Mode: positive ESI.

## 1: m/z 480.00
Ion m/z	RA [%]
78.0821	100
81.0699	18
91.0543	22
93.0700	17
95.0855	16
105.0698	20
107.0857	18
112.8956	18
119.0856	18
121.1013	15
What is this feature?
Small ions: 121.1013 C9H13+, 119.0856 C9H11+, 107.0857 C8H11+, 105.0698 C8H9+, 95.0855 C7H11+, 93.0700 C7H9+, 91.0543 C7H7+, 81.0699 C6H9+. Possible markers: 91.0543 (benzyl or tropylium). RT 1099 s.

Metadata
Source given for the study: Water
Run details: method: pre-defined method, reversed-phase LC-HRMS; material: river water passive sampler extract
